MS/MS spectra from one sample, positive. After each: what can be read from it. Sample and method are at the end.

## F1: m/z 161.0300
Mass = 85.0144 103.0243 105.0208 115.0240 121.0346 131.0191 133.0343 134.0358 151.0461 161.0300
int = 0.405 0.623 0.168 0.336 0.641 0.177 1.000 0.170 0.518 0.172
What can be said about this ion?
Likely magnesium adduct ion: MgC4H9O5+. Estimated probability 0.82. Eluted at 0.2 min.

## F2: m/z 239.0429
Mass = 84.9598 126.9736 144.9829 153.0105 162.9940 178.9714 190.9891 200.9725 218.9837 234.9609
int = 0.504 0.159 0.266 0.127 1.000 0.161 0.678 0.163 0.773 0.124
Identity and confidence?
Likely inorganic or metal-containing ion. Estimated probability 0.80. Eluted at 0.2 min.

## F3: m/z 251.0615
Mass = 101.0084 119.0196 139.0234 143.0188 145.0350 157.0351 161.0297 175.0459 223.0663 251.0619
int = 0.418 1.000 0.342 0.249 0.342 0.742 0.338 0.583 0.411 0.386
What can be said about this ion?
Precursor loses CO to 223.0663, C5H8O4 to 119.0196. Eluted at 0.2 min.

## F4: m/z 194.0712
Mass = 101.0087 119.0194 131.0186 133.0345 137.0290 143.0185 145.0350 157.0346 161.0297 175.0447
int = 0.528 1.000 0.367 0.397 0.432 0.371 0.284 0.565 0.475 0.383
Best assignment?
Not annotated. Eluted at 0.3 min.

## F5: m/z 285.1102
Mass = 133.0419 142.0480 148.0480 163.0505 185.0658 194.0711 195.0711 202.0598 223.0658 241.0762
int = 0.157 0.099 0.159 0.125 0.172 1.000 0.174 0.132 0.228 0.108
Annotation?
Ranked ion formulas (unconfirmed): C10H22O7P+ (33% of fragment height). Eluted at 0.3 min.

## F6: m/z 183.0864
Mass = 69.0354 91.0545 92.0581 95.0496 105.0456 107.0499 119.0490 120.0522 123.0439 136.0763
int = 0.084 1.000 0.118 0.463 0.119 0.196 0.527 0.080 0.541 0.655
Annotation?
Ion formula C6H15O6+; adduct and structure open. Much of the strong signal is not assigned to this ion. Eluted at 0.3 min.

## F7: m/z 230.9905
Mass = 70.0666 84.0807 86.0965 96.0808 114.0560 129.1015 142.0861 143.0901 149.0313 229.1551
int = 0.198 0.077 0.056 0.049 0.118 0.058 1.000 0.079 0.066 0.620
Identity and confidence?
Unassigned. Eluted at 0.3 min.

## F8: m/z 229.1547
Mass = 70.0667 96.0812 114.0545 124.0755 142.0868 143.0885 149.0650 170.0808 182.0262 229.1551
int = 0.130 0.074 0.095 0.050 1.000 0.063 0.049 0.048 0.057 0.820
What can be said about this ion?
[M]+ of C11H21N2O3; best candidate, uncertain: Tmap, CC(C(=O)N1CCCC1C(=O)[O-])[N+](C)(C)C. A better scan would help confirm this. Estimated probability 0.60. Eluted at 0.4 min.
Possible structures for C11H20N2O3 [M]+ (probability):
- Tmap, CC(C(=O)N1CCCC1C(=O)[O-])[N+](C)(C)C (60%)
- something else (40%)
Peak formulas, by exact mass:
- 96.0812 = C6H10N+
- 114.0545 = C5H8NO2+
- 124.0755 = C7H10NO+
- 142.0868 = C7H12NO2+ loss of C4H9NO
- 170.0808 = C8H12NO3+ loss of C3H9N
- 229.1551 = C11H21N2O3+ precursor

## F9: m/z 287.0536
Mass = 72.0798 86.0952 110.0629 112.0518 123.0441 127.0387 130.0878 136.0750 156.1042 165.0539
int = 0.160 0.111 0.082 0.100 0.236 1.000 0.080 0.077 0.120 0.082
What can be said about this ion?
Small ions: 127.0387 C6H7O3+, 123.0441 C7H7O2+. Eluted at 0.5 min.

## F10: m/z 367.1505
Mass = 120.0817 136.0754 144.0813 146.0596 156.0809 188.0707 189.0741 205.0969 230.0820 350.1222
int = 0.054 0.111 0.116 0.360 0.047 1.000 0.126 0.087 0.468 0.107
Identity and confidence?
[M+H]+ of C17H22N2O7; a weak lead is 1-beta-D-Glucopyranosyl-L-tryptophan, NC(Cc1cn(C2OC(CO)C(O)C(O)C2O)c2ccccc12)C(=O)O or something close to it. Estimated probability 0.61. Eluted at 0.5 min.
Possible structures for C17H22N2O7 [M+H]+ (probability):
- Tryptophan 2-C-mannoside, NC(Cc1c(C2OC(CO)C(O)C(O)C2O)[nH]c2ccccc12)C(=O)O (29%)
- 1-beta-D-Glucopyranosyl-L-tryptophan, NC(Cc1cn(C2OC(CO)C(O)C(O)C2O)c2ccccc12)C(=O)O (9%)
- NC(Cc1c[nH]c2ccccc12)C(=O)OC1C(O)OC(CO)C(O)C1O (4%)
- something else (58%)
Peak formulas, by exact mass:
- 120.0817 = C8H10N+
- 136.0754 = C8H10NO+
- 144.0813 = C10H10N+
- 146.0596 = C9H8NO+
- 156.0809 = C11H10N+
- 188.0707 = C11H10NO2+
- 205.0969 = C11H13N2O2+
- 230.0820 = C13H12NO3+

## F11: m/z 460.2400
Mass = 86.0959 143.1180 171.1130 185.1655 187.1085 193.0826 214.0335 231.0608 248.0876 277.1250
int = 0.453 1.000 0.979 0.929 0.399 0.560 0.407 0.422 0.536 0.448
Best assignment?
Tentative composition C19H34N5O8+. Estimated probability 0.70. Eluted at 0.5 min.
Peak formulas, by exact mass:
- 86.0959 = C5H12N+
- 143.1180 = C7H15N2O+
- 171.1130 = C8H15N2O2+
- 185.1655 = C10H21N2O+
- 187.1085 = C8H15N2O3+
- 193.0826 = C6H13N2O5+
- 214.0335 = C6H6N4O5+•
- 231.0608 = C8H11N2O6+
- 248.0876 = C8H14N3O6+

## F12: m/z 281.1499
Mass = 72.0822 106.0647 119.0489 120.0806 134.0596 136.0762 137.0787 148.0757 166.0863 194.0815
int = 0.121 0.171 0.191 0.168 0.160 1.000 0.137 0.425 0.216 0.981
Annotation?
Likely formula C14H20N2O4 ([M+H]+, ion C14H21N2O4+). Likely class: Carboxylic acids and derivatives. Estimated probability 0.89. Eluted at 0.6 min.
Possible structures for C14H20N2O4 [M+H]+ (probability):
- 2-(5-aminopentanoylamino)-3-(4-hydroxyphenyl)propanoic acid, NCCCCC(=O)NC(Cc1ccc(O)cc1)C(=O)O (21%)
- Val-Tyr, CC(C)C(N)C(=O)NC(Cc1ccc(O)cc1)C(=O)O (5%)
- Tyrosyl-Valine, CC(C)C(NC(=O)C(N)Cc1ccc(O)cc1)C(=O)O (3%)
- something else (71%)
Peak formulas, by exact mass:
- 106.0647 = C7H8N+
- 119.0489 = C8H7O+
- 120.0806 = C8H10N+
- 134.0596 = C8H8NO+
- 136.0762 = C8H10NO+
- 148.0757 = C9H10NO+
- 166.0863 = C9H12NO2+
- 194.0815 = C10H12NO3+ loss of C4H9NO

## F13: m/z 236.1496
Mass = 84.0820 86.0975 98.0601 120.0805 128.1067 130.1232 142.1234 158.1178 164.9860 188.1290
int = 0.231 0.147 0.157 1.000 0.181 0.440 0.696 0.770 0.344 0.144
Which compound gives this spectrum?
Tentative composition C10H22NO5+. Estimated probability 0.88. Eluted at 0.6 min.
Possible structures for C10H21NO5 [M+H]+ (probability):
- CC(CN1COC(C)C1)OCOCOCO (15%)
- something else (85%)
Peak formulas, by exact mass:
- 86.0975 = C5H12N+
- 98.0601 = C5H8NO+
- 120.0805 = C8H10N+
- 128.1067 = C7H14NO+
- 130.1232 = C7H16NO+
- 142.1234 = C8H16NO+ loss of C2H6O4
- 158.1178 = C8H16NO2+ loss of C2H6O3
- 188.1290 = C9H18NO3+ loss of CH4O2

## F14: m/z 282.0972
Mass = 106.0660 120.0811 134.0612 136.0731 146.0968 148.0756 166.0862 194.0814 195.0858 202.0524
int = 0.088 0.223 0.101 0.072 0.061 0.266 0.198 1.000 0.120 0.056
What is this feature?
Tentative composition C13H16NO6+. Estimated probability 0.57. Eluted at 0.7 min.
Peak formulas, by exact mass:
- 106.0660 = C7H8N+
- 120.0811 = C8H10N+
- 146.0968 = C10H12N+
- 148.0756 = C9H10NO+
- 166.0862 = C9H12NO2+
- 194.0814 = C10H12NO3+ loss of C3H4O3

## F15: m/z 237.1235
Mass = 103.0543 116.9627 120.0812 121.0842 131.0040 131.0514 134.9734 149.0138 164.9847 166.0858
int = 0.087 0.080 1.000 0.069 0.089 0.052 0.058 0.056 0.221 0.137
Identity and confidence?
Likely formula C12H16N2O3 ([M+H]+, ion C12H17N2O3+). Likely class: Carboxylic acids and derivatives. A better scan would help confirm this. Estimated probability 0.92. Eluted at 0.9 min.
Possible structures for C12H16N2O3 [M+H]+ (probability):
- 2-(ethylcarbamoylamino)-3-phenylpropanoic acid, CCNC(=O)NC(Cc1ccccc1)C(=O)O (13%)
- Ala-phe, CC(N)C(=O)NC(Cc1ccccc1)C(=O)O (10%)
- beta-Ala-Phe, NCCC(=O)NC(Cc1ccccc1)C(=O)O (4%)
- something else (73%)
Peak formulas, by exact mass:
- 103.0543 = C8H7+
- 120.0812 = C8H10N+
- 166.0858 = C9H12NO2+ loss of C3H5NO

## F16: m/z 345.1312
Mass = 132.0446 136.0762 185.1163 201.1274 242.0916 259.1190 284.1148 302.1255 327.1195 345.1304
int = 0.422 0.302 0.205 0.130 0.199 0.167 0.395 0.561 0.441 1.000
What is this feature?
Precursor loses H2O to 327.1195, HNCO to 302.1255. Small ions: 136.0762 C8H10NO+. Eluted at 1.0 min.

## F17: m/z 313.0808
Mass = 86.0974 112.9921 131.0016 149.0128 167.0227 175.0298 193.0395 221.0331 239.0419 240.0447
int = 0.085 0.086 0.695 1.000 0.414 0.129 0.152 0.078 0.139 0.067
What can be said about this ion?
Likely metal adduct ion. Estimated probability 0.83. Eluted at 1.2 min.

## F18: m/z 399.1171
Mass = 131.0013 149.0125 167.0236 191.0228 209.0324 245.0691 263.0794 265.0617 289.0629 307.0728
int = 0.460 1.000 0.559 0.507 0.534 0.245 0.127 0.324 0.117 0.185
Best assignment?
Likely metal adduct ion. Estimated probability 0.59. Eluted at 1.3 min.

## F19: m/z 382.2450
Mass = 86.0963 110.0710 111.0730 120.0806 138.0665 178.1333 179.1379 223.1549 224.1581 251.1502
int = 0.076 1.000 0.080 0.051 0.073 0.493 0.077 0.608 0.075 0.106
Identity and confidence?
[M+H]+ of C18H31N5O4; a weak lead is CCC(C)C(NC(=O)C(NC(=O)C(N)Cc1cnc[nH]1)C(C)CC)C(=O)O or something close to it. Likely class: Polypeptides. Estimated probability 0.52. Eluted at 1.4 min.
Possible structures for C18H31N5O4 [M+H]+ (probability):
- CC(C)CC(NC(=O)C(CC(C)C)NC(=O)C(N)Cc1cnc[nH]1)C(=O)O (16%)
- CCC(C)C(NC(=O)C(CC(C)C)NC(=O)C(N)Cc1cnc[nH]1)C(=O)O (8%)
- CCC(C)C(NC(=O)C(NC(=O)C(N)Cc1cnc[nH]1)C(C)CC)C(=O)O (8%)
- CCC(C)C(NC(=O)C(N)Cc1cnc[nH]1)C(=O)NC(CC(C)C)C(=O)O (6%)
- something else (62%)
Peak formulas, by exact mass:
- 86.0963 = C5H12N+
- 110.0710 = C5H8N3+
- 120.0806 = C8H10N+
- 138.0665 = C6H8N3O+
- 178.1333 = C10H16N3+
- 223.1549 = C11H19N4O+
- 251.1502 = C12H19N4O2+

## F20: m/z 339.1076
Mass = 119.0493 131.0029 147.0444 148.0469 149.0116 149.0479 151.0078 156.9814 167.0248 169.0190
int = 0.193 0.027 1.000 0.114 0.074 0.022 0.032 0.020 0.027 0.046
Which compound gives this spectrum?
Likely formula C16H18O8 ([M+H]+, ion C16H19O8+). A better scan would help confirm this. Estimated probability 0.78. Eluted at 1.5 min.
Peak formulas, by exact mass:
- 119.0493 = C8H7O+
- 147.0444 = C9H7O2+

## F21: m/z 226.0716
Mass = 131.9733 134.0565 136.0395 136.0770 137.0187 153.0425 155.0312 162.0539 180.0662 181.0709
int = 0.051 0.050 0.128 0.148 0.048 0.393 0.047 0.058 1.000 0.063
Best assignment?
Precursor loses CH2O2 to 180.0662. Ranked ion formulas (unconfirmed): C10H12NO5+ (42% of fragment height). If right, neutral C10H11NO5, [M+H]+. Assuming C10H12NO5+: main product ions: 180.0662 C9H10NO3+, 136.0395 C7H6NO2+. Eluted at 1.6 min.

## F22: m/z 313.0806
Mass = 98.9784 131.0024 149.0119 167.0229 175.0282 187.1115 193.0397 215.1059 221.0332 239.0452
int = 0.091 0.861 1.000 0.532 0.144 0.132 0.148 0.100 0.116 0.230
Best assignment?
Likely metal adduct ion. Estimated probability 0.83. Eluted at 1.7 min.

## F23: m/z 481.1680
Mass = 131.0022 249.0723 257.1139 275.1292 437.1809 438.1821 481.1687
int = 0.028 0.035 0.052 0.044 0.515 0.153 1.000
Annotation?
Likely formula C21H30O11 ([M+Na]+, ion C21H30NaO11+). Eluted at 1.8 min.

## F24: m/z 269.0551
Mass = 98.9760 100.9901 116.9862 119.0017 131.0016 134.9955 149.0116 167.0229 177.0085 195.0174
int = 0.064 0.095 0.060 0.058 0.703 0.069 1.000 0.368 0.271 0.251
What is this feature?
Likely metal adduct ion. Estimated probability 0.70. Eluted at 1.8 min.

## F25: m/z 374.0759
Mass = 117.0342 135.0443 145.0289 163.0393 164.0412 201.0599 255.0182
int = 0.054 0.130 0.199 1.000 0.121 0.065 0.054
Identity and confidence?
Unknown. Eluted at 2.1 min.

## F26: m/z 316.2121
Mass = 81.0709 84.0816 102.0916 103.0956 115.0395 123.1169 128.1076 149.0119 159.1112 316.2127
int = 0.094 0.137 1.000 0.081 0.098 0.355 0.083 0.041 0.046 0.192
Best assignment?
Likely formula C16H29NO5 ([M+H]+, ion C16H30NO5+). Likely class: Fatty Acyls. Estimated probability 0.89. Eluted at 2.3 min.
Possible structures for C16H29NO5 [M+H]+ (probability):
- COC(=O)CCC(=O)OCCN1C(C)(C)CC(O)CC1(C)C (11%)
- CC1(C)CC(OC(=O)CCCC(=O)O)CC(C)(C)N1CCO (in silico) (3%)
- COC(=O)CCC(=O)OC1CC(C)(C)N(CCO)C(C)(C)C1 (in silico) (3%)
- something else (83%)
Peak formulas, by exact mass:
- 81.0709 = C6H9+
- 84.0816 = C5H10N+
- 102.0916 = C5H12NO+
- 115.0395 = C5H7O3+
- 123.1169 = C9H15+
- 128.1076 = C7H14NO+
- 316.2127 = C16H30NO5+ precursor

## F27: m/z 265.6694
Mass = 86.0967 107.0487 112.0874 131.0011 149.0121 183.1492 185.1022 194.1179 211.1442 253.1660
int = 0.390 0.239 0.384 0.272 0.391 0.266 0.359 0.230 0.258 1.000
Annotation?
Not annotated. Eluted at 2.4 min.

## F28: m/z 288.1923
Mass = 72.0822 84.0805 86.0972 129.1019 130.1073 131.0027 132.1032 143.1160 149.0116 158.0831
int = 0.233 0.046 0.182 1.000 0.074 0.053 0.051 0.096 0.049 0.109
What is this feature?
Tentative composition C13H26N3O4+. The call may need more than this one scan. Estimated probability 0.64. Eluted at 2.4 min.
Peak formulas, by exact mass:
- 84.0805 = C5H10N+
- 86.0972 = C5H12N+
- 129.1019 = C6H13N2O+
- 158.0831 = C10H10N2+•

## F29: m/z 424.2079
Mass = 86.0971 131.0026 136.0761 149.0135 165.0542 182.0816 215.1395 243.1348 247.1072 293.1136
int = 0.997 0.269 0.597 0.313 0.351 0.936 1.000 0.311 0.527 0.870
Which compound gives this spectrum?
[M+H]+ of C20H29N3O7; a weak lead is Ile-Glu-Tyr, CCC(C)C(N)C(=O)NC(CCC(=O)O)C(=O)NC(Cc1ccc(O)cc1)C(=O)O or something close to it. Likely class: Polypeptides. Estimated probability 0.52. Eluted at 2.5 min.
Possible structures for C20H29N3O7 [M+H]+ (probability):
- Ile-Glu-Tyr, CCC(C)C(N)C(=O)NC(CCC(=O)O)C(=O)NC(Cc1ccc(O)cc1)C(=O)O (19%)
- Leu-Glu-Tyr, CC(C)CC(N)C(=O)NC(CCC(=O)O)C(=O)NC(Cc1ccc(O)cc1)C(=O)O (6%)
- something else (75%)
Peak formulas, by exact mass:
- 86.0971 = C5H12N+
- 136.0761 = C8H10NO+
- 165.0542 = C9H9O3+
- 182.0816 = C9H12NO3+
- 215.1395 = C10H19N2O3+
- 243.1348 = C11H19N2O4+
- 247.1072 = C13H15N2O3+
- 293.1136 = C14H17N2O5+

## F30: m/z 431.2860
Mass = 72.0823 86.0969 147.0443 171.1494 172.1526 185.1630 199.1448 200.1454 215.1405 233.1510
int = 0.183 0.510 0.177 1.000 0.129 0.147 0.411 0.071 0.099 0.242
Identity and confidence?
Likely formula C20H38N4O6 ([M+H]+, ion C20H39N4O6+). Estimated probability 0.98. Eluted at 2.5 min.
Possible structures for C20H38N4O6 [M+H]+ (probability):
- CC(C)CC(NC(=O)C(NC(=O)C(N)C(C)C)C(C)C)C(=O)NC(C(=O)O)C(C)O (in silico) (8%)
- CCC(C)C(NC(=O)C(NC(=O)C(N)C(C)C)C(C)C)C(=O)NC(C(=O)O)C(C)O (in silico) (5%)
- something else (87%)
Peak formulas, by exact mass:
- 86.0969 = C5H12N+
- 147.0443 = C9H7O2+
- 171.1494 = C9H19N2O+
- 199.1448 = C10H19N2O2+

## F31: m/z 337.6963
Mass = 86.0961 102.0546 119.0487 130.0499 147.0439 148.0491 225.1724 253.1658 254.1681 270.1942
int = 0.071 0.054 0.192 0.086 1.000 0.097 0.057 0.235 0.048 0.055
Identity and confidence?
Small ions: 130.0499 C5H8NO3+, 102.0546 C4H8NO2+, 86.0961 C5H12N+. Eluted at 2.5 min.

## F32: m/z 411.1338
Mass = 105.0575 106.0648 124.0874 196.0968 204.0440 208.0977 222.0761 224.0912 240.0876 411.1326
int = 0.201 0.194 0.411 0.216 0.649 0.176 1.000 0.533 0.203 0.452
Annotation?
Likely formula C17H22N4O6S ([M+H]+, ion C17H23N4O6S+). Estimated probability 0.81. Eluted at 2.5 min.
Possible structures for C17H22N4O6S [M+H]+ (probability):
- Cc1cc(C)nc(NS(=O)(=O)c2ccc(NCC(=O)C(O)C(O)CO)cc2)n1 (in silico) (11%)
- something else (89%)
Peak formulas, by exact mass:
- 105.0575 = C7H7N+•
- 106.0648 = C7H8N+
- 124.0874 = C6H10N3+
- 196.0968 = C10H14NO3+
- 208.0977 = C11H14NO3+
- 222.0761 = C11H12NO4+
- 224.0912 = C11H14NO4+
- 240.0876 = C11H14NO5+
- 411.1326 = C17H23N4O6S+ precursor

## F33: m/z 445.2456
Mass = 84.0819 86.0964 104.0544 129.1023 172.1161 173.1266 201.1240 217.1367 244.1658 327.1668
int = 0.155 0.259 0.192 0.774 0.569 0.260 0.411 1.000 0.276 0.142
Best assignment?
Small ions: 129.1023 C6H13N2O+, 86.0964 C5H12N+. Eluted at 2.5 min.

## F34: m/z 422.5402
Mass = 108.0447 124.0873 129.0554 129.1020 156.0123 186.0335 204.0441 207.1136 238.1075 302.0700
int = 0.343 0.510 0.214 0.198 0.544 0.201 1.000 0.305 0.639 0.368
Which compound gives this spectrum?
Small ions: 129.1020 C6H13N2O+, 129.0554 C6H9O3+, 124.0873 C6H10N3+, 108.0447 C6H6NO+. Eluted at 2.5 min.

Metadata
Sample origin: Malus domestica
MS platform: maXis
Strain: Ribston Pippin
Material: apple cider
